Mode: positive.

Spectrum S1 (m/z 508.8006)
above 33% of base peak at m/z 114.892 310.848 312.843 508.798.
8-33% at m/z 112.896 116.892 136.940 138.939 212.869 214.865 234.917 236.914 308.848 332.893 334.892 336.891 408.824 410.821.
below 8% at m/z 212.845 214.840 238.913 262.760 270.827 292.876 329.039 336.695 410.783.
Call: Likely inorganic or metal-containing ion. Elutes at 0.4 min.

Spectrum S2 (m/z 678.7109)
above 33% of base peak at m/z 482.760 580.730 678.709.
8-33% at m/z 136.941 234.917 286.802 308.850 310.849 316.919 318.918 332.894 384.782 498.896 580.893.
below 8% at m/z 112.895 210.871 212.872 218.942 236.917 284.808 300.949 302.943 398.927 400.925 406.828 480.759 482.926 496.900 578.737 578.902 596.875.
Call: Likely inorganic or metal-containing ion. Elutes at 0.4 min.

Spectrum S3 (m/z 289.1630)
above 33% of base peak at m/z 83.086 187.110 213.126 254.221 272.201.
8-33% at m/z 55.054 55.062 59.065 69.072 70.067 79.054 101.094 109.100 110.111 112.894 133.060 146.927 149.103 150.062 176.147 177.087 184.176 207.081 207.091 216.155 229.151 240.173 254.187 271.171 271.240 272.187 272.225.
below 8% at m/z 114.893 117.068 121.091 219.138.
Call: Mass differences fit C6H12O6 to 109.100. Small ions: 83.086 C6H11+, 79.054 C6H7+, 55.054 C4H7+. Elutes at 0.7 min.

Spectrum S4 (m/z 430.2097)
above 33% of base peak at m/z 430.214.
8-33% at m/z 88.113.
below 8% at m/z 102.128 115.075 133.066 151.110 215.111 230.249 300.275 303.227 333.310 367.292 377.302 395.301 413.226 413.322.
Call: Tentative composition C21H33KN3O4+. This ion alone may not settle the call. Elutes at 0.9 min.
Annotated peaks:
- 88.113 = C5H14N+
- 102.128 = C6H16N+
- 115.075 = C6H11O2+
- 133.066 = C9H9O+
- 303.227 = C15H31N2O4+
- 430.214 = C21H33KN3O4+ (precursor)

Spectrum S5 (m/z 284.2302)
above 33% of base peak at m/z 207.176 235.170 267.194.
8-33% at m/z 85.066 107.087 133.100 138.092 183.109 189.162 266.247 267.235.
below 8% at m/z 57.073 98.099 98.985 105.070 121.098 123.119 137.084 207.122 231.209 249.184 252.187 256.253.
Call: Unknown. Elutes at 1.0 min.

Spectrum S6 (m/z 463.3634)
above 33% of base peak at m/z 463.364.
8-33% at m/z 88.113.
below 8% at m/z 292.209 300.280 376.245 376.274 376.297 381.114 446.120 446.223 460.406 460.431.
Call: Ranked ion formulas (unconfirmed): C26H47N4O3+ (59% of fragment height). Small ions: 88.113 C5H14N+. Elutes at 1.0 min.

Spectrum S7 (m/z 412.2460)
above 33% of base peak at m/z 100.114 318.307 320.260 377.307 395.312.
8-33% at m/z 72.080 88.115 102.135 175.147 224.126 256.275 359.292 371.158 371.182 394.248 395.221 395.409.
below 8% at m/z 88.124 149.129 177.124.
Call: Mass differences fit NH3 to 395.221. Small ions: 72.080 C4H10N+. Elutes at 1.1 min.

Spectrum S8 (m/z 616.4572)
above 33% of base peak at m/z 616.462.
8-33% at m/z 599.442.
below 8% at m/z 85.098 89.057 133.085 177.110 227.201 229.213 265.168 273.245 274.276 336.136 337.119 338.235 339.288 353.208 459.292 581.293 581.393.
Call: Ion formula C30H66NO11+; adduct and structure open. A better scan would help confirm this. Elutes at 1.1 min.

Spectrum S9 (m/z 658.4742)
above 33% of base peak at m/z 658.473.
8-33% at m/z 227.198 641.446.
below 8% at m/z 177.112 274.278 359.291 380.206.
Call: Tentative composition C32H68NO12+. A better scan would help confirm this. Elutes at 1.2 min.

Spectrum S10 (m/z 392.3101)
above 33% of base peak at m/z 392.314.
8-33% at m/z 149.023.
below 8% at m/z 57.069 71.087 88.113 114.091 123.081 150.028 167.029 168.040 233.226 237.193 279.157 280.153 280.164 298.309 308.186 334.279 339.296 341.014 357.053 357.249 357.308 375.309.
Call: Small ions: 168.040 C6H6N3O3+, 88.113 C5H14N+. Elutes at 1.2 min.

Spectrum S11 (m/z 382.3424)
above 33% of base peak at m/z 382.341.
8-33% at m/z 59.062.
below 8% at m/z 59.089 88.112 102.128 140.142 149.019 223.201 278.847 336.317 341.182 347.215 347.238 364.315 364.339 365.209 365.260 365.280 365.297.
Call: Small ions: 140.142 C9H18N+, 102.128 C6H16N+, 88.112 C5H14N+. Elutes at 1.4 min.

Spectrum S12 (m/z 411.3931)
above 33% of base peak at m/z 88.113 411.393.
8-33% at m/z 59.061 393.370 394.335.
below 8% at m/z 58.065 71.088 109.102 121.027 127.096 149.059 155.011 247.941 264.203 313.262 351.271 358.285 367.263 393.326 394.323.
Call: Small ions: 109.102 C8H13+, 88.113 C5H14N+, 59.061 C2H7N2+, 58.065 C3H8N+. Elutes at 1.4 min.

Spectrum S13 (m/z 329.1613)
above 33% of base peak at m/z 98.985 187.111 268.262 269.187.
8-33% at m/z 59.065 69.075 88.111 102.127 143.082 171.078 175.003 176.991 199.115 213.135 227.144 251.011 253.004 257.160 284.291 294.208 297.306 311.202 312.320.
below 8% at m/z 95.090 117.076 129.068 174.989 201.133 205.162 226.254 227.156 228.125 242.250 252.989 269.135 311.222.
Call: Small ions: 102.127 C6H16N+, 88.111 C5H14N+. Elutes at 1.5 min.

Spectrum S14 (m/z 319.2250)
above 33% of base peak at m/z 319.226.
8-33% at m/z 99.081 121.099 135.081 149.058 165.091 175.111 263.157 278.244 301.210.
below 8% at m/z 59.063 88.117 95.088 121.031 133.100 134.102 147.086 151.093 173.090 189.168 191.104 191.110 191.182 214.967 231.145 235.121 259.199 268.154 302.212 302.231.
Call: Tentative composition C20H31O3+. Elutes at 1.5 min.

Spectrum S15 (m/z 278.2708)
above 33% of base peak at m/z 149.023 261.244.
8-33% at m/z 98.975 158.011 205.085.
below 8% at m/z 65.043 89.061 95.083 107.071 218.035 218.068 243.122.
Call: Mass differences fit NH3 to 261.244. Small ions: 107.071 C4H11O3+. Elutes at 1.6 min.

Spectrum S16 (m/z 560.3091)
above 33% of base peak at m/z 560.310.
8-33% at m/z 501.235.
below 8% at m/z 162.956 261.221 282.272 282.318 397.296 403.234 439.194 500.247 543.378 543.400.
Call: A weak lead: LPC 18:1, C26H52NO7P, [M+K]+. A better scan would help confirm this. Elutes at 1.6 min.
Annotated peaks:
- 162.956 = C2H5KO4P+
- 261.221 = C18H29O+
- 282.318 = C19H40N+
- 501.235 = C23H43KO7P+ loss of C3H9N
- 560.310 = C26H52KNO7P+ (precursor)

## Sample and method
Species: Mus musculus
Sample metadata: treatment: control diet; strain: C57BL/6; time: 24 weeks of age; material: dorsal root ganglia
Title: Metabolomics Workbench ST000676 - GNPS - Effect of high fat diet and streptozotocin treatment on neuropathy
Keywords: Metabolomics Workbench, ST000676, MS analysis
